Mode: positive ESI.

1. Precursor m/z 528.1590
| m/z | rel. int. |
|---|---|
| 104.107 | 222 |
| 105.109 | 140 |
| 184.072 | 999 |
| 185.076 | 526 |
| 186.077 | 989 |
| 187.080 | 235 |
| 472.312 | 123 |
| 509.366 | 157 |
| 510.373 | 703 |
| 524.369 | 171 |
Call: Small ions: 104.107 C5H14NO+. Formula: undetermined. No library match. tR 149 s.

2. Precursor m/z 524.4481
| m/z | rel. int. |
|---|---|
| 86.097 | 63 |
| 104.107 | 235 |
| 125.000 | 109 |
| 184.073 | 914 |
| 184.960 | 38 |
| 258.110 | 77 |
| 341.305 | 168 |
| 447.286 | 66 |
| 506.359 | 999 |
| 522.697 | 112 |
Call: Small ions: 104.107 C5H14NO+, 86.097 C5H12N+. Formula: undetermined. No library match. tR 152 s.

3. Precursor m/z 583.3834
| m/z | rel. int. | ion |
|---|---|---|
| 219.174 | 999 | C15H23O+ |
| 413.323 | 121 |  |
| 583.386 | 499 | precursor |
Call: Tentative composition C33H51N4O5+. Confidence 0.57. tR 157 s.
Chance of each structure for C33H47N3O5 [M+NH4]+: CC(C)(C)c1cc(Cn2c(=O)[nH]c(=O)n(Cc3cc(C(C)(C)C)c(O)c(C(C)(C)C)c3)c2=O)cc(C(C)(C)C)c1O (0.46); none of these (0.54)

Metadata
Source: Mus musculus
Preparation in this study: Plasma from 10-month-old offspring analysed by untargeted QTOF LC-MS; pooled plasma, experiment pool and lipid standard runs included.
Time: 10 months
Material: plasma
Treatment: maternal control diet plus BPA
Data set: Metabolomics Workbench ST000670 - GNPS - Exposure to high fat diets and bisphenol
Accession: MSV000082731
